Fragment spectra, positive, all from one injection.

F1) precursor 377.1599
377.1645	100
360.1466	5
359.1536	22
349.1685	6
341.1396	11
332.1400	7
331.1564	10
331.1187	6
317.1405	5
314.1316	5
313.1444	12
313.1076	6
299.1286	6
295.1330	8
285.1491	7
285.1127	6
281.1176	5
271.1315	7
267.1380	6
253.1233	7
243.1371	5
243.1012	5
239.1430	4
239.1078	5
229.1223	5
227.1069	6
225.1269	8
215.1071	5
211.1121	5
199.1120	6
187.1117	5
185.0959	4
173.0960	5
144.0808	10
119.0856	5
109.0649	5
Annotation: Losses from the precursor: 2 H2O to 341.1396, C2H6O to 331.1187, CH2O2 + H2O to 313.1444, C6H10O5 to 215.1071. Fragments with one fitting formula: 144.0808 C10H10N+, 119.0856 C9H11+, 109.0649 C7H9O+. Elutes at 278 s.

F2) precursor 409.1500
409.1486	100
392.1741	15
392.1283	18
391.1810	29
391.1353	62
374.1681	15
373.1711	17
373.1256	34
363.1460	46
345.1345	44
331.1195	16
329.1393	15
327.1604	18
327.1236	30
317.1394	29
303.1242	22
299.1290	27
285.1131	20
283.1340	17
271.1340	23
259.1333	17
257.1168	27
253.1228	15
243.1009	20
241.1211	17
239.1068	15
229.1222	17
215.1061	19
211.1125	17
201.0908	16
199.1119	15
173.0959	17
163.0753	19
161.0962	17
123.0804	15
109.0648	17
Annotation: C20H25O9+; most likely C20H24O9 as [M+H]+. No structure assigned. Elutes at 266 s.

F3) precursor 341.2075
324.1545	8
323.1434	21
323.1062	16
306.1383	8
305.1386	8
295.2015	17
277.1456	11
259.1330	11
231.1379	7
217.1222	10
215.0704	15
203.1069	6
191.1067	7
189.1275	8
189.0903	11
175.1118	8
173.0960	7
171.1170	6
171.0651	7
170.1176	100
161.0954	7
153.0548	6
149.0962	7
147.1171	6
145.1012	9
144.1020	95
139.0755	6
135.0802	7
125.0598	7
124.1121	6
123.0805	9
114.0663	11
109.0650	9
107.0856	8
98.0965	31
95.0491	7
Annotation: Losses from the precursor: CH2O2 to 295.2015. Formula candidates: C17H29N2O5+ (score 0.79, explains 66%). Top candidate: [M+H]+ of C17H28N2O5. If C17H29N2O5+: peaks explained: 295.2015 C16H27N2O3+, 259.1330 C16H19O3+, 231.1379 C15H19O2+, 217.1222 C14H17O2+, 191.1067 C12H15O2+, 189.1275 C13H17O+, 175.1118 C12H15O+, 173.0960 C12H13O+, 171.1170 C13H15+, 171.0651 C8H11O4+, 170.1176 C9H16NO2+, 161.0954 C11H13O+, 153.0548 C8H9O3+, 149.0962 C10H13O+, 147.1171 C11H15+, 145.1012 C11H13+, 144.1020 C7H14NO2+, 139.0755 C8H11O2+, 135.0802 C9H11O+, 125.0598 C7H9O2+, 124.1121 C8H14N+, 123.0805 C8H11O+, 109.0650 C7H9O+, 107.0856 C8H11+, 98.0965 C6H12N+, 95.0491 C6H7O+. Elutes at 293 s.

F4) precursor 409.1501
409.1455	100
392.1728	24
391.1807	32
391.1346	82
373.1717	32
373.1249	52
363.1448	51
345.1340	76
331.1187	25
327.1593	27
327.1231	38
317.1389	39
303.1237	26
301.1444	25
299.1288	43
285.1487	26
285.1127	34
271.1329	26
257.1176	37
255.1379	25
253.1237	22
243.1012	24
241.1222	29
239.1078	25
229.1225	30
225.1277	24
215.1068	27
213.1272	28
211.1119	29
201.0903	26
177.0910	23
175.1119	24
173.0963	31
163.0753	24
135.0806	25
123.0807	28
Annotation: Losses from the precursor: CH2O2 to 363.1448, CH2O2 + H2O to 345.1340. Fragments with one fitting formula: 135.0806 C9H11O+, 123.0807 C8H11O+. Elutes at 279 s.

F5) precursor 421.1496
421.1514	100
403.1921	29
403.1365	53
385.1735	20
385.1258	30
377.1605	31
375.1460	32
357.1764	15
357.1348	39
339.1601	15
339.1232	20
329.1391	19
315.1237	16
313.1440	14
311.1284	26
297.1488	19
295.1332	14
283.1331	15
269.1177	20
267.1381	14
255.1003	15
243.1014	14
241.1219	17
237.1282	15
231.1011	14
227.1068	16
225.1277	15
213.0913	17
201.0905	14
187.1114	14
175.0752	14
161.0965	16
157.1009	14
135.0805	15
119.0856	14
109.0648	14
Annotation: Composition C21H25O9+; not identified further. Estimated probability 0.92. Elutes at 263 s.
Peak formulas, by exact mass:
  421.1514 = C21H25O9+ (precursor)
  377.1605 = C20H25O7+ loss of CO2
  339.1232 = C20H19O5+ loss of CH6O4
  329.1391 = C19H21O5+ loss of C2H4O4
  315.1237 = C18H19O5+
  313.1440 = C19H21O4+
  311.1284 = C19H19O4+
  297.1488 = C19H21O3+
  295.1332 = C19H19O3+
  283.1331 = C18H19O3+
  269.1177 = C17H17O3+
  267.1381 = C18H19O2+
  243.1014 = C15H15O3+
  241.1219 = C16H17O2+
  237.1282 = C17H17O+
  231.1011 = C14H15O3+
  227.1068 = C15H15O2+
  225.1277 = C16H17O+
  213.0913 = C14H13O2+
  201.0905 = C13H13O2+
  187.1114 = C13H15O+
  175.0752 = C11H11O2+
  161.0965 = C11H13O+
  157.1009 = C12H13+
  135.0805 = C9H11O+
  119.0856 = C9H11+
  109.0648 = C7H9O+

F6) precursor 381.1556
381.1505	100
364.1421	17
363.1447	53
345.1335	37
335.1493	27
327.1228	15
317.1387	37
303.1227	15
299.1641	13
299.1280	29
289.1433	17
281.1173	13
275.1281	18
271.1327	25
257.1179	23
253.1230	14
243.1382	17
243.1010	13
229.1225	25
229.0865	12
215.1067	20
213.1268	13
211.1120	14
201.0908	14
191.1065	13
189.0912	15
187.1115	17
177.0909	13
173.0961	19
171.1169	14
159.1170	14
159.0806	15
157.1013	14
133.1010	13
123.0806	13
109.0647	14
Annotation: Losses from the precursor: H2O to 363.1447, 2 H2O to 345.1335, CH2O2 to 335.1493, CH2O2 + H2O to 317.1387. Formula candidates: C19H25O8+ (score 0.64, explains 96%); C20H21N4O4+ (score 0.27, explains 87%). Top candidate: [M+H]+ of C19H24O8. If C19H25O8+: assigned ions: 363.1447 C19H23O7+, 345.1335 C19H21O6+, 335.1493 C18H23O6+, 327.1228 C19H19O5+, 317.1387 C18H21O5+, 303.1227 C17H19O5+, 299.1280 C18H19O4+, 289.1433 C17H21O4+, 281.1173 C18H17O3+, 275.1281 C16H19O4+, 271.1327 C17H19O3+, 257.1179 C16H17O3+, 253.1230 C17H17O2+, 243.1382 C16H19O2+, 243.1010 C15H15O3+, 229.1225 C15H17O2+, 229.0865 C14H13O3+, 215.1067 C14H15O2+, 213.1268 C15H17O+, 211.1120 C15H15O+, 201.0908 C13H13O2+, 191.1065 C12H15O2+, 189.0912 C12H13O2+, 187.1115 C13H15O+, 177.0909 C11H13O2+, 173.0961 C12H13O+, 171.1169 C13H15+, 159.1170 C12H15+, 159.0806 C11H11O+, 157.1013 C12H13+, 133.1010 C10H13+, 123.0806 C8H11O+, 109.0647 C7H9O+. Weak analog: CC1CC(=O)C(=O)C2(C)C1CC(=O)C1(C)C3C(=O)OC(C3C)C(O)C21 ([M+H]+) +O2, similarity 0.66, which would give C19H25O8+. Elutes at 281 s.

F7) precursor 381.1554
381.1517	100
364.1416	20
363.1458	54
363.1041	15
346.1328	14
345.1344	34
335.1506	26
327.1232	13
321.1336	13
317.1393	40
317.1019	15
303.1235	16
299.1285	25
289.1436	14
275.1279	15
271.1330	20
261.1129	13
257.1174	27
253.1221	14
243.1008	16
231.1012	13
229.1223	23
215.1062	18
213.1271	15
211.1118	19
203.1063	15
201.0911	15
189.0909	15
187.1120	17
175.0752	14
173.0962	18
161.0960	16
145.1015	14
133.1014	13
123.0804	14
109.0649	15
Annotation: Losses from the precursor: H2O to 363.1458, 2 H2O to 345.1344, CH2O2 to 335.1506, CH2O2 + H2O to 317.1393. Fragments with one fitting formula: 145.1015 C11H13+, 133.1014 C10H13+, 123.0804 C8H11O+, 109.0649 C7H9O+. Formula candidates: C20H21N4O4+ (score 0.11, explains 95%); C20H29O3S2+ (score 0.09, explains 86%). Elutes at 265 s.

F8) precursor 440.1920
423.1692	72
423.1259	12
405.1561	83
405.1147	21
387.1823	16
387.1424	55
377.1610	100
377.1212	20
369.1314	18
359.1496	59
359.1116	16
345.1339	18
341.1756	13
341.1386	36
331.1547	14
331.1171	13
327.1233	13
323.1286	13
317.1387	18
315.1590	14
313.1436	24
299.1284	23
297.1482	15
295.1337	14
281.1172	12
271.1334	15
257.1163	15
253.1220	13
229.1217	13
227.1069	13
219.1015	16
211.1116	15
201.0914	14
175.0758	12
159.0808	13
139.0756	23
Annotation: C21H30NO9+; most likely C21H26O9 as [M+NH4]+. No structure assigned. Estimated probability 0.93. Elutes at 291 s.
Peak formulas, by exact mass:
  359.1496 = C20H23O6+ loss of CH7NO3
  359.1116 = C19H19O7+ loss of C2H11NO2
  345.1339 = C19H21O6+ loss of C2H9NO3
  341.1386 = C20H21O5+ loss of CH9NO4
  331.1547 = C19H23O5+
  331.1171 = C18H19O6+
  327.1233 = C19H19O5+
  323.1286 = C20H19O4+
  317.1387 = C18H21O5+
  315.1590 = C19H23O4+
  313.1436 = C19H21O4+
  299.1284 = C18H19O4+
  297.1482 = C19H21O3+
  295.1337 = C19H19O3+
  281.1172 = C18H17O3+
  271.1334 = C17H19O3+
  257.1163 = C16H17O3+
  229.1217 = C15H17O2+
  227.1069 = C15H15O2+
  219.1015 = C13H15O3+
  211.1116 = C15H15O+
  201.0914 = C13H13O2+
  175.0758 = C11H11O2+
  159.0808 = C11H11O+
  139.0756 = C8H11O2+

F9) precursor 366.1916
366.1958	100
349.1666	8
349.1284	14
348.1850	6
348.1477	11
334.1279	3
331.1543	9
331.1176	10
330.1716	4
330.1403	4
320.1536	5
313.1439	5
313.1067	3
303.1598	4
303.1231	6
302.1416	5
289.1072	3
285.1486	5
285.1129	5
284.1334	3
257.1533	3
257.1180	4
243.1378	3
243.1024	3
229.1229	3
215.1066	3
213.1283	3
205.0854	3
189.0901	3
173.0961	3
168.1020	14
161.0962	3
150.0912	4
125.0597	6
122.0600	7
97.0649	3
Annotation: Losses from the precursor: H2O + NH3 to 331.1543. Fragments with one fitting formula: 168.1020 C9H14NO2+, 150.0912 C9H12NO+, 125.0597 C7H9O2+, 122.0600 C7H8NO+, 97.0649 C6H9O+. Elutes at 291 s.

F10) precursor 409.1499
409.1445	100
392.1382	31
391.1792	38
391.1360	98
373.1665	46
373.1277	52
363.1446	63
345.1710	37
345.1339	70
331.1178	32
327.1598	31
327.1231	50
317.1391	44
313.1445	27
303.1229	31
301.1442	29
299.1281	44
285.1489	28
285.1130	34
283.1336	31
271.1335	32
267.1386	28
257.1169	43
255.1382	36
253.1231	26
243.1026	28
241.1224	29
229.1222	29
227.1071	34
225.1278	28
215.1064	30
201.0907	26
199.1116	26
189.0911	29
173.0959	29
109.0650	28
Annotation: Losses from the precursor: 2 H2O to 373.1277, CH2O2 to 363.1446, CH2O2 + H2O to 345.1339. Fragments with one fitting formula: 109.0650 C7H9O+. Elutes at 273 s.

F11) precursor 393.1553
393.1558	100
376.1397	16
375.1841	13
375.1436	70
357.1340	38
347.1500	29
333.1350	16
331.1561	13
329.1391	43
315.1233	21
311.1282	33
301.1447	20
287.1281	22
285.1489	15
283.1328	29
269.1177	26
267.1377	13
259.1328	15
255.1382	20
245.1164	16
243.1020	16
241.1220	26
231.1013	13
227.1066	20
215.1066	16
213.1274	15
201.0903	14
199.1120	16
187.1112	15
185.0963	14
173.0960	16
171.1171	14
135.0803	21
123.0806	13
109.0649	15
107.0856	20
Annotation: C20H25O8+; most likely C20H24O8 as [M+H]+. No structure assigned. Estimated probability 0.85. Elutes at 279 s.
Peak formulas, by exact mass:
  393.1558 = C20H25O8+ (precursor)
  375.1436 = C20H23O7+ loss of H2O
  357.1340 = C20H21O6+ loss of 2 H2O
  347.1500 = C19H23O6+ loss of CH2O2
  329.1391 = C19H21O5+ loss of CH2O2 + H2O
  315.1233 = C18H19O5+ loss of C2H6O3
  311.1282 = C19H19O4+ loss of CH6O4
  287.1281 = C17H19O4+
  285.1489 = C18H21O3+
  283.1328 = C18H19O3+
  269.1177 = C17H17O3+
  267.1377 = C18H19O2+
  259.1328 = C16H19O3+
  255.1382 = C17H19O2+
  245.1164 = C15H17O3+
  243.1020 = C15H15O3+
  241.1220 = C16H17O2+
  231.1013 = C14H15O3+
  227.1066 = C15H15O2+
  215.1066 = C14H15O2+
  213.1274 = C15H17O+
  201.0903 = C13H13O2+
  199.1120 = C14H15O+
  187.1112 = C13H15O+
  185.0963 = C13H13O+
  173.0960 = C12H13O+
  171.1171 = C13H15+
  135.0803 = C9H11O+
  123.0806 = C8H11O+
  109.0649 = C7H9O+
  107.0856 = C8H11+

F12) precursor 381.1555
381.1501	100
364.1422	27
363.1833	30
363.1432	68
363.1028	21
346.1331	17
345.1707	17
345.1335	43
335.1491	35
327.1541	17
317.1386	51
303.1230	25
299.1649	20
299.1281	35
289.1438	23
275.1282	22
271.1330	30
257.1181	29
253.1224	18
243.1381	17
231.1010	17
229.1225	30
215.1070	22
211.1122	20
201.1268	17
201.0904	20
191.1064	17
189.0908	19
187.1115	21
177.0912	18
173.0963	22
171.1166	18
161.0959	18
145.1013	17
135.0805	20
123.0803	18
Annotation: Losses from the precursor: 2 H2O to 345.1335, CH2O2 to 335.1491, CH2O2 + H2O to 317.1386. Formula candidates: C19H25O8+ (score 0.88, explains 86%). Top candidate: [M+H]+ of C19H24O8. If C19H25O8+: main product ions: 363.1432 C19H23O7+, 345.1335 C19H21O6+, 335.1491 C18H23O6+, 317.1386 C18H21O5+, 303.1230 C17H19O5+, 299.1281 C18H19O4+, 289.1438 C17H21O4+, 275.1282 C16H19O4+, 271.1330 C17H19O3+, 257.1181 C16H17O3+, 253.1224 C17H17O2+, 243.1381 C16H19O2+, 231.1010 C14H15O3+, 229.1225 C15H17O2+, 215.1070 C14H15O2+, 211.1122 C15H15O+, 201.1268 C14H17O+, 201.0904 C13H13O2+, 191.1064 C12H15O2+, 189.0908 C12H13O2+, 187.1115 C13H15O+, 177.0912 C11H13O2+, 173.0963 C12H13O+, 171.1166 C13H15+, 161.0959 C11H13O+, 145.1013 C11H13+, 135.0805 C9H11O+, 123.0803 C8H11O+. Elutes at 293 s.

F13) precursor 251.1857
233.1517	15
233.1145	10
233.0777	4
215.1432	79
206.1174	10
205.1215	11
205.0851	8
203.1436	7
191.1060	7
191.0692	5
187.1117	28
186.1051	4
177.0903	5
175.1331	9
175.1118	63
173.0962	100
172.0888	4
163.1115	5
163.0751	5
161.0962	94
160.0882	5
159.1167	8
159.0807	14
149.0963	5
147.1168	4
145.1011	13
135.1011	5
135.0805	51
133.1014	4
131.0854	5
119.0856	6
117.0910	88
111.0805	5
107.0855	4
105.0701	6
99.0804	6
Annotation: Fragments with one fitting formula: 135.1011 C6H15O3+, 117.0910 C6H13O2+. Elutes at 281 s.

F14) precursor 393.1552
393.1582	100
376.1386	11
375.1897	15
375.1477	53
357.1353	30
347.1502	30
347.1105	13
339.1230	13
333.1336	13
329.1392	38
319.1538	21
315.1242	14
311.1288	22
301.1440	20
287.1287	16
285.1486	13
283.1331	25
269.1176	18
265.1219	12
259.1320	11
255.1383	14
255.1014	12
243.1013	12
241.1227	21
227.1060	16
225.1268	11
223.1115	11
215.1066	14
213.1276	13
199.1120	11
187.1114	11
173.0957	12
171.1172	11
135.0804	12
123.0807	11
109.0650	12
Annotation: Losses from the precursor: CH2O2 to 347.1502, 3 H2O to 339.1230, CH2O2 + H2O to 329.1392, C2H2O3 to 319.1538. Fragments with one fitting formula: 171.1172 C13H15+, 135.0804 C9H11O+, 123.0807 C8H11O+, 109.0650 C7H9O+. Elutes at 261 s.

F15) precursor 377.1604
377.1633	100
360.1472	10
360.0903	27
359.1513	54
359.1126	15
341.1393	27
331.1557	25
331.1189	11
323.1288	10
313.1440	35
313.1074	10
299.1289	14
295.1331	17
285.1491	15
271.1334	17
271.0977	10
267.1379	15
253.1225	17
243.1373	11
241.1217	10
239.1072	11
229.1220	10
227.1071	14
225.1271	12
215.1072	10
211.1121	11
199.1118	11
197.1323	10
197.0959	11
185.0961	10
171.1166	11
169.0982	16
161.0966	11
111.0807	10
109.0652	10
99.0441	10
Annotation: Losses from the precursor: 2 H2O to 341.1393, CH2O2 to 331.1557, CH2O2 + H2O to 313.1440, C6H12O6 to 197.0959. Fragments with one fitting formula: 171.1166 C13H15+, 111.0807 C7H11O+, 109.0652 C7H9O+, 99.0441 C5H7O2+. Elutes at 296 s.

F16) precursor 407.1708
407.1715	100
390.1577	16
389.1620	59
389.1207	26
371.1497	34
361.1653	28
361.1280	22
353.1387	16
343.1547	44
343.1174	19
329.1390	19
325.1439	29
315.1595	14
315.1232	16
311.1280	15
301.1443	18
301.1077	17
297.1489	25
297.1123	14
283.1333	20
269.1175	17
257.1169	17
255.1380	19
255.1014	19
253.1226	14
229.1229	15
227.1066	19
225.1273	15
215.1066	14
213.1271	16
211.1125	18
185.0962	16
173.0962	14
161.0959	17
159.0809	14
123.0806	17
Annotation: C21H27O8+; most likely C21H26O8 as [M+H]+. No structure assigned. Class: Prenol lipids. Estimated probability 0.89. Elutes at 294 s.
Peak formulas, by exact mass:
  407.1715 = C21H27O8+ (precursor)
  371.1497 = C21H23O6+ loss of 2 H2O
  361.1653 = C20H25O6+ loss of CH2O2
  361.1280 = C19H21O7+ loss of C2H6O
  353.1387 = C21H21O5+ loss of 3 H2O
  343.1547 = C20H23O5+ loss of CH2O2 + H2O
  343.1174 = C19H19O6+ loss of C2H8O2
  329.1390 = C19H21O5+ loss of C2H6O3
  325.1439 = C20H21O4+ loss of CH6O4
  315.1595 = C19H23O4+ loss of C2H4O4
  315.1232 = C18H19O5+ loss of C3H8O3
  311.1280 = C19H19O4+ loss of C2H8O4
  301.1443 = C18H21O4+
  301.1077 = C17H17O5+
  297.1489 = C19H21O3+
  297.1123 = C18H17O4+
  283.1333 = C18H19O3+
  269.1175 = C17H17O3+
  257.1169 = C16H17O3+
  255.1380 = C17H19O2+
  255.1014 = C16H15O3+
  253.1226 = C17H17O2+
  229.1229 = C15H17O2+
  227.1066 = C15H15O2+
  225.1273 = C16H17O+
  215.1066 = C14H15O2+
  213.1271 = C15H17O+
  211.1125 = C15H15O+
  185.0962 = C13H13O+
  173.0962 = C12H13O+
  161.0959 = C11H13O+
  159.0809 = C11H11O+
  123.0806 = C8H11O+

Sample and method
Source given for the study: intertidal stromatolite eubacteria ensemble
Instrument: Q Exactive
Preparation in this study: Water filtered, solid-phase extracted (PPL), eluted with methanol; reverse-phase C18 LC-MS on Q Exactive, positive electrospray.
Material: pool water (dissolved organic matter)
Site: S1
Setting: stromatolite barrage pool
Method: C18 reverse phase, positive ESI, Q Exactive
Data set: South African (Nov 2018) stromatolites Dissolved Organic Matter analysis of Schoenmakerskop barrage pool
